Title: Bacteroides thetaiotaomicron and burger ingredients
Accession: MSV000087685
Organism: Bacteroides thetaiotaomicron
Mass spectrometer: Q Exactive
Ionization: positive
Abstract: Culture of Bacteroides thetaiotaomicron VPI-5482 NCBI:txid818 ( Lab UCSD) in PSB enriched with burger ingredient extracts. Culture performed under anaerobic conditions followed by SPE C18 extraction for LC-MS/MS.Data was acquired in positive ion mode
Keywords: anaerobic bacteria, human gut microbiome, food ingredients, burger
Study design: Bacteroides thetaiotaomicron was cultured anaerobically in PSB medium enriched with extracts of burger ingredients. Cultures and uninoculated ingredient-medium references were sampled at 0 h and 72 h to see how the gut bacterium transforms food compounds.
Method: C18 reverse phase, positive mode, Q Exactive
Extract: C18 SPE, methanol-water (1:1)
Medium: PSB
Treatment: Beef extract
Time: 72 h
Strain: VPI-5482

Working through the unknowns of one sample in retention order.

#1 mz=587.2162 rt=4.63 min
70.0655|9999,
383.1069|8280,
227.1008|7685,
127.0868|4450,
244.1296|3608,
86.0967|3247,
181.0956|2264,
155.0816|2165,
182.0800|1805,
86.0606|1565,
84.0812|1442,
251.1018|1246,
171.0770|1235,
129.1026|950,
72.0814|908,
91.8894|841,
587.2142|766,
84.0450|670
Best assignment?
[M+Na]+ of C22H36N4O13, probably Aerobactin, CC(=O)N(O)CCCCC(NC(=O)CC(O)(CC(=O)NC(CCCCN(O)C(C)=O)C(=O)O)C(=O)O)C(=O)O. Likely class: Carboxylic acids and derivatives. This ion alone may not settle the call.
Peak assignments: 70.0655 C4H8N+; 72.0814 C4H10N+; 84.0450 C4H6NO+; 84.0812 C5H10N+; 86.0606 C4H8NO+; 86.0967 C5H12N+; 127.0868 C6H11N2O+; 129.1026 C6H13N2O+; 155.0816 C7H11N2O2+; 171.0770 C7H11N2O3+; 181.0956 C7H14N2NaO2+; 227.1008 C8H16N2NaO4+; 244.1296 C10H18N3O4+; 587.2142 C22H36N4NaO13+ precursor

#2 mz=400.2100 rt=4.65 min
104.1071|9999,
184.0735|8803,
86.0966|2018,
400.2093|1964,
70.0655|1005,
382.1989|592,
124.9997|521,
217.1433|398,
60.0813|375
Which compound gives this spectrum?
Tentatively the lipid LPC 8:0;O (C16H34NO8P, [M+H]+).
Peak assignments: 70.0655 C4H8N+; 86.0966 C5H12N+; 104.1071 C5H14NO+; 124.9997 C2H6O4P+; 184.0735 C5H15NO4P+; 382.1989 C16H33NO7P+ loss of H2O; 400.2093 C16H35NO8P+ precursor

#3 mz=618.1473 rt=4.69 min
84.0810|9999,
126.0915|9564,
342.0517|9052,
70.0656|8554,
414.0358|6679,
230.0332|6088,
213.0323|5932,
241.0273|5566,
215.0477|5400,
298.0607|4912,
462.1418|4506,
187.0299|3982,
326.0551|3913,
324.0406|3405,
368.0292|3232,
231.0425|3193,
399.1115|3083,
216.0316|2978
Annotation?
Low-mass fragments fit 126.0915 C7H12NO+, 84.0810 C5H10N+, 70.0656 C4H8N+. Often a marker: 84.0810 (lysine or pipecolate immonium), 70.0656 (proline immonium); isomers are possible. No formula scored well. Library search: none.

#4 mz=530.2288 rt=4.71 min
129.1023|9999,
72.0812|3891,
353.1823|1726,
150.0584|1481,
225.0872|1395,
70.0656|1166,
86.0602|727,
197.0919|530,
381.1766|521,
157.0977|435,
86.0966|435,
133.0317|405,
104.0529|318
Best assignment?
Low-mass fragments fit 129.1023 C6H13N2O+, 86.0602 C4H8NO+, 72.0812 C4H10N+, 70.0656 C4H8N+. Candidate ion formulas, none certain: C22H36N5O8S+ (score 0.09, explains 100%). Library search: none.

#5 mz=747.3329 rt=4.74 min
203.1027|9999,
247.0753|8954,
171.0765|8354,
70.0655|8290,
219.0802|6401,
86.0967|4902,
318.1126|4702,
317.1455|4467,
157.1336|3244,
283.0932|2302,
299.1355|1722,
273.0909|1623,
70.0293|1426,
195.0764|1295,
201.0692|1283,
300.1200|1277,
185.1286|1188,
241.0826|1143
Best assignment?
Low-mass fragments fit 171.0765 C7H11N2O3+, 86.0967 C5H12N+, 70.0655 C4H8N+, 70.0293 C3H4NO+. Often a marker: 86.0967 (leucine or isoleucine immonium), 70.0655 (proline immonium); isomers are possible. No formula scored well. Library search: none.

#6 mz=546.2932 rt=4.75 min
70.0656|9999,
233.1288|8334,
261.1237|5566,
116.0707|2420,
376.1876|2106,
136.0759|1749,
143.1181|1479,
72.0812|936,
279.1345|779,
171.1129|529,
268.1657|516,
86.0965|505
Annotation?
Tentatively CC(N)C(=O)NC(C(=O)N1CCCC1C(=O)NC(Cc1ccc(O)cc1)C(=O)N1CCCC1C(=O)O)C(C)C or a related isomer (C27H39N5O7, [M+H]+). Likely class: Polypeptides.
Ranked candidates for C27H39N5O7 [M+H]+: CC(N)C(=O)NC(C(=O)N1CCCC1C(=O)NC(Cc1ccc(O)cc1)C(=O)N1CCCC1C(=O)O)C(C)C, p=0.58; none of these, p=0.42
Peak assignments: 70.0656 C4H8N+; 72.0812 C4H10N+; 86.0965 C5H12N+; 116.0707 C5H10NO2+; 136.0759 C8H10NO+; 143.1181 C7H15N2O+; 171.1129 C8H15N2O2+; 233.1288 C13H17N2O2+; 261.1237 C14H17N2O3+; 268.1657 C13H22N3O3+; 279.1345 C14H19N2O4+; 376.1876 C19H26N3O5+ loss of C8H14N2O2

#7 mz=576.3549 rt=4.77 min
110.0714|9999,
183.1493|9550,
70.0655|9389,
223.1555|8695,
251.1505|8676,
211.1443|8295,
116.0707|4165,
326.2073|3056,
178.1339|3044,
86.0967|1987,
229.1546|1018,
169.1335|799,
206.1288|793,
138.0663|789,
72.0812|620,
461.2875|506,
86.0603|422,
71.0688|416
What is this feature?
Low-mass fragments fit 138.0663 C6H8N3O+, 116.0707 C5H10NO2+, 110.0714 C5H8N3+, 86.0967 C5H12N+, 72.0812 C4H10N+, 70.0655 C4H8N+. Often a marker: 110.0714 (histidine immonium), 86.0967 (leucine or isoleucine immonium), 70.0655 (proline immonium); isomers are possible. No formula scored well. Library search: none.

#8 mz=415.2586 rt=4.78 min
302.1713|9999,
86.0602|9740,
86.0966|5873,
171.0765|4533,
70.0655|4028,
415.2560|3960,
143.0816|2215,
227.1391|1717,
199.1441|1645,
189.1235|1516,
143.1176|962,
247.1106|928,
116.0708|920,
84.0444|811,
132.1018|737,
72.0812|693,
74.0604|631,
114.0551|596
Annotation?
Low-mass fragments fit 171.0765 C7H11N2O3+, 143.0816 C6H11N2O2+, 116.0708 C5H10NO2+, 114.0551 C5H8NO2+, 86.0966 C5H12N+, 86.0602 C4H8NO+, 84.0444 C4H6NO+, 74.0604 C3H8NO+, 72.0812 C4H10N+, 70.0655 C4H8N+. Often a marker: 86.0966 (leucine or isoleucine immonium), 70.0655 (proline immonium); isomers are possible. No formula scored well. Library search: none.

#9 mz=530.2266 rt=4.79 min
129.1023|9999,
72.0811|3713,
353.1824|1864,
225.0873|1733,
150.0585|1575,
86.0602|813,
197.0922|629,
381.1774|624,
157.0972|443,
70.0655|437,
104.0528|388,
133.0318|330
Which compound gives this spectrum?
Low-mass fragments fit 129.1023 C6H13N2O+, 86.0602 C4H8NO+, 72.0811 C4H10N+. No formula scored well. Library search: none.

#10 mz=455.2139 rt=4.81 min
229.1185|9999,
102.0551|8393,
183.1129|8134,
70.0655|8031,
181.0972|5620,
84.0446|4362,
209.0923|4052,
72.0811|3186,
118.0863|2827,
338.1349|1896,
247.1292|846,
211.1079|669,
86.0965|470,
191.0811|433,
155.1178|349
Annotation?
Likely formula C20H30N4O8 ([M+H]+, ion C20H31N4O8+). Likely class: Polypeptides.
Ranked candidates for C20H32N4O9 [M+H-H2O]+: CC(C)C(NC(=O)C(CCC(=O)O)NC(=O)C1CCCN1C(=O)C(N)CCC(=O)O)C(=O)O (in silico), p=0.10; none of these, p=0.90
Peak assignments: 70.0655 C4H8N+; 72.0811 C4H10N+; 84.0446 C4H6NO+; 86.0965 C5H12N+; 102.0551 C4H8NO2+; 118.0863 C5H12NO2+; 181.0972 C9H13N2O2+; 183.1129 C9H15N2O2+; 191.0811 C10H11N2O2+; 209.0923 C10H13N2O3+; 211.1079 C10H15N2O3+; 229.1185 C10H17N2O4+; 247.1292 C10H19N2O5+; 338.1349 C15H20N3O6+ loss of C5H11NO2

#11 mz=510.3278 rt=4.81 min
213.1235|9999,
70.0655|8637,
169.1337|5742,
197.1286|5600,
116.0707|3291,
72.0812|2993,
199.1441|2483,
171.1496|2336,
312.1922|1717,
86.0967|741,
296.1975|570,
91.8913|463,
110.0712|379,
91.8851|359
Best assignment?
[M+H]+ of C25H43N5O6; probably CC(C)C(N)C(=O)NC(C(=O)N1CCCC1C(=O)NC(C(=O)N1CCCC1C(=O)O)C(C)C)C(C)C or a near isomer. Likely class: Polypeptides.
Ranked candidates for C25H43N5O6 [M+H]+: CC(C)C(N)C(=O)NC(C(=O)N1CCCC1C(=O)NC(C(=O)N1CCCC1C(=O)O)C(C)C)C(C)C, p=0.71; none of these, p=0.29
Peak assignments: 70.0655 C4H8N+; 72.0812 C4H10N+; 86.0967 C5H12N+; 116.0707 C5H10NO2+; 169.1337 C9H17N2O+; 171.1496 C9H19N2O+; 197.1286 C10H17N2O2+; 199.1441 C10H19N2O2+; 213.1235 C10H17N2O3+; 296.1975 C15H26N3O3+; 312.1922 C15H26N3O4+ loss of C10H18N2O2

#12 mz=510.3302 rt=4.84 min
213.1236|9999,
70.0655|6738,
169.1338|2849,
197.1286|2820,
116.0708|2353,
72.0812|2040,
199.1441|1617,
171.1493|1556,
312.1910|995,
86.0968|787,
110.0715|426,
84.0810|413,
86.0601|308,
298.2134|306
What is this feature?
[M+H]+ of C25H43N5O6; probably CC(C)C(N)C(=O)NC(C(=O)NC(C(=O)N1CCCC1C(=O)N1CCCC1C(=O)O)C(C)C)C(C)C or a near isomer. Likely class: Polypeptides.
Ranked candidates for C25H43N5O6 [M+H]+: CC(C)C(N)C(=O)NC(C(=O)NC(C(=O)N1CCCC1C(=O)N1CCCC1C(=O)O)C(C)C)C(C)C, p=0.78; none of these, p=0.22
Peak assignments: 70.0655 C4H8N+; 72.0812 C4H10N+; 84.0810 C5H10N+; 86.0968 C5H12N+; 110.0715 C5H8N3+; 116.0708 C5H10NO2+; 169.1338 C9H17N2O+; 171.1493 C9H19N2O+; 197.1286 C10H17N2O2+; 199.1441 C10H19N2O2+; 213.1236 C10H17N2O3+; 312.1910 C15H26N3O4+ loss of C10H18N2O2

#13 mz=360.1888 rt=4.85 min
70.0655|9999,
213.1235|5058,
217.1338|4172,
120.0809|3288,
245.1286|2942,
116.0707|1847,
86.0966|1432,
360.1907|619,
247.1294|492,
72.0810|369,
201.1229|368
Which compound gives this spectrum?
Low-mass fragments fit 120.0809 C8H10N+, 116.0707 C5H10NO2+, 86.0966 C5H12N+, 70.0655 C4H8N+. Often a marker: 120.0809 (phenylalanine immonium), 70.0655 (proline immonium); isomers are possible. No formula scored well. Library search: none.

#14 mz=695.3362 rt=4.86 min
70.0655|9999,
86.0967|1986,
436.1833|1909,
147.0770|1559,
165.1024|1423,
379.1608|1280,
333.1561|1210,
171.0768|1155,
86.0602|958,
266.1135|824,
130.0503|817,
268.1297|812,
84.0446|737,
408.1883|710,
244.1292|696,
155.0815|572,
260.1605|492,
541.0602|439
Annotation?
Tentative composition C30H47N8O11+.
Peak assignments: 70.0655 C4H8N+; 84.0446 C4H6NO+; 86.0602 C4H8NO+; 86.0967 C5H12N+; 130.0503 C5H8NO3+; 147.0770 C5H11N2O3+; 155.0815 C7H11N2O2+; 165.1024 C9H13N2O+; 171.0768 C7H11N2O3+; 244.1292 C10H18N3O4+; 260.1605 C11H22N3O4+; 266.1135 C12H16N3O4+

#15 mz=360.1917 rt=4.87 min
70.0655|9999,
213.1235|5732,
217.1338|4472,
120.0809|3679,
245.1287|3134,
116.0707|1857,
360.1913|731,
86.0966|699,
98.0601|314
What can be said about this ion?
[M+H]+ of C19H25N3O4; probably Phe-Pro-Pro, NC(Cc1ccccc1)C(=O)N1CCCC1C(=O)N1CCCC1C(=O)O or a near isomer.
Ranked candidates for C19H25N3O4 [M+H]+: Phe-Pro-Pro, NC(Cc1ccccc1)C(=O)N1CCCC1C(=O)N1CCCC1C(=O)O, p=0.74; none of these, p=0.26
Peak assignments: 70.0655 C4H8N+; 86.0966 C5H12N+; 116.0707 C5H10NO2+; 120.0809 C8H10N+; 213.1235 C10H17N2O3+ loss of C9H9NO; 217.1338 C13H17N2O+ loss of C6H9NO3; 245.1287 C14H17N2O2+ loss of C5H9NO2; 360.1913 C19H26N3O4+ precursor

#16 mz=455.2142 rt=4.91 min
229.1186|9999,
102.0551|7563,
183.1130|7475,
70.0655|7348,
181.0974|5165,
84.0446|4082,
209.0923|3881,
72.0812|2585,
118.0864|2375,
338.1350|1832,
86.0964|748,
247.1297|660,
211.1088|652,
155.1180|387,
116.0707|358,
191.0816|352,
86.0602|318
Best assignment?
Likely formula C20H30N4O8 ([M+H]+, ion C20H31N4O8+). Likely class: Polypeptides.
Ranked candidates for C20H32N4O9 [M+H-H2O]+: CC(C)C(NC(=O)C(CCC(=O)O)NC(=O)C1CCCN1C(=O)C(N)CCC(=O)O)C(=O)O (in silico), p=0.10; none of these, p=0.90
Peak assignments: 70.0655 C4H8N+; 72.0812 C4H10N+; 84.0446 C4H6NO+; 86.0964 C5H12N+; 102.0551 C4H8NO2+; 118.0864 C5H12NO2+; 181.0974 C9H13N2O2+; 183.1130 C9H15N2O2+; 209.0923 C10H13N2O3+; 211.1088 C10H15N2O3+; 229.1186 C10H17N2O4+; 247.1297 C10H19N2O5+; 338.1350 C15H20N3O6+ loss of C5H11NO2

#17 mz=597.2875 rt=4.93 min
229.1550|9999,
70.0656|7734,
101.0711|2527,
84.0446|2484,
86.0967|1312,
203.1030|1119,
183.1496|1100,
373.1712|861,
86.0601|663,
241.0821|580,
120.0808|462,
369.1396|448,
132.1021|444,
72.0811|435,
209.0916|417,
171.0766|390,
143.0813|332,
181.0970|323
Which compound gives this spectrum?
Likely formula C26H40N6O10 ([M+H]+, ion C26H41N6O10+).
Peak assignments: 70.0656 C4H8N+; 72.0811 C4H10N+; 84.0446 C4H6NO+; 86.0601 C4H8NO+; 86.0967 C5H12N+; 101.0711 C4H9N2O+; 120.0808 C8H10N+; 132.1021 C6H14NO2+; 183.1496 C10H19N2O+; 203.1030 C8H15N2O4+; 209.0916 C10H13N2O3+; 229.1550 C11H21N2O3+; 241.0821 C10H13N2O5+; 369.1396 C15H21N4O7+; 373.1712 C15H25N4O7+

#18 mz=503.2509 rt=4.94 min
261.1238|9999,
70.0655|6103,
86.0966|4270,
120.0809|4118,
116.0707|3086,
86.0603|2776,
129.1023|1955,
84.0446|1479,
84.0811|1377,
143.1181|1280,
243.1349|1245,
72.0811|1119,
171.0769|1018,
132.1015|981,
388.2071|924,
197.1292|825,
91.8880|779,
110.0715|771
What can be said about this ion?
Tentative composition C25H35N4O7+. This ion alone may not settle the call.
Peak assignments: 70.0655 C4H8N+; 72.0811 C4H10N+; 84.0446 C4H6NO+; 84.0811 C5H10N+; 86.0603 C4H8NO+; 86.0966 C5H12N+; 110.0715 C5H8N3+; 116.0707 C5H10NO2+; 120.0809 C8H10N+; 129.1023 C6H13N2O+; 132.1015 C6H14NO2+; 143.1181 C7H15N2O+; 171.0769 C7H11N2O3+; 197.1292 C10H17N2O2+; 243.1349 C11H19N2O4+; 261.1238 C14H17N2O3+; 388.2071 C17H30N3O7+ loss of C8H5N

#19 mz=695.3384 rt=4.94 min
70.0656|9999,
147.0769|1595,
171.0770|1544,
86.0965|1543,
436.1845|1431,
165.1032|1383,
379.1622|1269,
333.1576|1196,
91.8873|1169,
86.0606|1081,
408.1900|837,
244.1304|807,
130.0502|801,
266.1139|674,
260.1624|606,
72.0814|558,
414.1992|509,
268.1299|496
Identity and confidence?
Tentative composition C30H47N8O11+.
Peak assignments: 70.0656 C4H8N+; 72.0814 C4H10N+; 86.0606 C4H8NO+; 86.0965 C5H12N+; 130.0502 C5H8NO3+; 147.0769 C5H11N2O3+; 165.1032 C9H13N2O+; 171.0770 C7H11N2O3+; 260.1624 C12H18N7+

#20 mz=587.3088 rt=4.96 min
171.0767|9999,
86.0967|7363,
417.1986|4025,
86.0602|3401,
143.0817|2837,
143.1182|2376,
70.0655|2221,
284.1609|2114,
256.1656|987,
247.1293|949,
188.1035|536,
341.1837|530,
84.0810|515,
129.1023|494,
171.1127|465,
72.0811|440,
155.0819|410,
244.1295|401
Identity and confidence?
Low-mass fragments fit 171.0767 C7H11N2O3+, 143.1182 C7H15N2O+, 143.0817 C6H11N2O2+, 86.0967 C5H12N+, 86.0602 C4H8NO+, 84.0810 C5H10N+, 70.0655 C4H8N+. Often a marker: 86.0967 (leucine or isoleucine immonium), 70.0655 (proline immonium); isomers are possible. No formula scored well. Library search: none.

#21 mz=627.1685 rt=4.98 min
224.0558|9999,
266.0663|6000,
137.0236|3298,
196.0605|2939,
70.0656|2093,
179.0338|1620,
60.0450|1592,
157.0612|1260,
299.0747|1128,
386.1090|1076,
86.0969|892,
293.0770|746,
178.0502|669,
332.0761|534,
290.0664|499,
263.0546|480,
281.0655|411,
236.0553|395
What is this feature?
Tentatively O=C(NC(COC(=O)C(CO)NC(=O)c1cc(C2OC(CO)C(O)C(O)C2O)cc(O)c1O)C(=O)O)c1cccc(O)c1O or a related isomer (C26H30N2O16, [M+H]+). Likely class: Peptidomimetics.
Ranked candidates for C26H30N2O16 [M+H]+: O=C(NC(COC(=O)C(CO)NC(=O)c1cccc(O)c1O)C(=O)O)c1cc(C2OC(CO)C(O)C(O)C2O)cc(O)c1O, p=0.20; O=C(NC(COC(=O)C(CO)NC(=O)c1cc(C2OC(CO)C(O)C(O)C2O)cc(O)c1O)C(=O)O)c1cccc(O)c1O, p=0.12; none of these, p=0.68
Peak assignments: 60.0450 C2H6NO+; 70.0656 C4H8N+; 86.0969 C5H12N+; 137.0236 C7H5O3+; 157.0612 C6H9N2O3+; 178.0502 C9H8NO3+; 179.0338 C9H7O4+; 196.0605 C9H10NO4+; 224.0558 C10H10NO5+; 263.0546 C13H11O6+; 266.0663 C12H12NO6+; 281.0655 C13H13O7+; 290.0664 C14H12NO6+; 293.0770 C13H13N2O6+; 332.0761 C16H14NO7+; 386.1090 C16H20NO10+

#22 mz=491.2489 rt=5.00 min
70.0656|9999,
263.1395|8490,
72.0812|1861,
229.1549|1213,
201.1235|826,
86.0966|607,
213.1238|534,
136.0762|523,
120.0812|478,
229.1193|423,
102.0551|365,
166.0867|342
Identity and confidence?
Tentative composition C24H35N4O7+. A better scan would help confirm this.
Peak assignments: 70.0656 C4H8N+; 72.0812 C4H10N+; 86.0966 C5H12N+; 120.0812 C8H10N+; 136.0762 C8H10NO+; 201.1235 C9H17N2O3+; 213.1238 C10H17N2O3+; 229.1193 C10H17N2O4+; 229.1549 C11H21N2O3+; 263.1395 C14H19N2O3+

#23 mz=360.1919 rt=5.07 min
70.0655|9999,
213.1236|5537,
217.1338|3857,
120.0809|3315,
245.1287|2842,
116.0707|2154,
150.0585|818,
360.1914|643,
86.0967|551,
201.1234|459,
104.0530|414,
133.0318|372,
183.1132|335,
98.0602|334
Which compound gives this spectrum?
[M+H]+ of C19H25N3O4; probably Phe-Pro-Pro, NC(Cc1ccccc1)C(=O)N1CCCC1C(=O)N1CCCC1C(=O)O or a near isomer. Likely class: Polypeptides.
Ranked candidates for C19H25N3O4 [M+H]+: Phe-Pro-Pro, NC(Cc1ccccc1)C(=O)N1CCCC1C(=O)N1CCCC1C(=O)O, p=0.73; none of these, p=0.27
Peak assignments: 70.0655 C4H8N+; 86.0967 C5H12N+; 116.0707 C5H10NO2+; 120.0809 C8H10N+; 201.1234 C9H17N2O3+ loss of C10H9NO; 213.1236 C10H17N2O3+ loss of C9H9NO; 217.1338 C13H17N2O+ loss of C6H9NO3; 245.1287 C14H17N2O2+ loss of C5H9NO2; 360.1914 C19H26N3O4+ precursor

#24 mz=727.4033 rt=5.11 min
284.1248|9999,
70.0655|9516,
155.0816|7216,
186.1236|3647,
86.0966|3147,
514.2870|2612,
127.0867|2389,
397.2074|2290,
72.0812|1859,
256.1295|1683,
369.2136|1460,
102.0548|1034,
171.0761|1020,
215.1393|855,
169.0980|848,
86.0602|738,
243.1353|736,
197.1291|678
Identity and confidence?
Tentative composition C32H55N8O11+.
Peak assignments: 70.0655 C4H8N+; 72.0812 C4H10N+; 86.0602 C4H8NO+; 86.0966 C5H12N+; 102.0548 C4H8NO2+; 127.0867 C6H11N2O+; 155.0816 C7H11N2O2+; 169.0980 C8H13N2O2+; 171.0761 C7H11N2O3+; 186.1236 C8H16N3O2+; 197.1291 C10H17N2O2+; 215.1393 C10H19N2O3+; 514.2870 C23H40N5O8+

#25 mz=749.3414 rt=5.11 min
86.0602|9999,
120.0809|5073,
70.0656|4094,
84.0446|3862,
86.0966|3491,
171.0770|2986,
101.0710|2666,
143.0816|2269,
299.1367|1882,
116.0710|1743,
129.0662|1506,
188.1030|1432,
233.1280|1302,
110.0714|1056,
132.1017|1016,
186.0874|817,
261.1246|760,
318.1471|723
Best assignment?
Tentative composition C33H49N8O12+.
Peak assignments: 70.0656 C4H8N+; 84.0446 C4H6NO+; 86.0602 C4H8NO+; 86.0966 C5H12N+; 101.0710 C4H9N2O+; 110.0714 C5H8N3+; 116.0710 C5H10NO2+; 120.0809 C8H10N+; 129.0662 C5H9N2O2+; 132.1017 C6H14NO2+; 143.0816 C6H11N2O2+; 171.0770 C7H11N2O3+; 186.0874 C7H12N3O3+; 188.1030 C7H14N3O3+; 233.1280 C13H17N2O2+; 261.1246 C14H17N2O3+; 318.1471 C17H16N7+
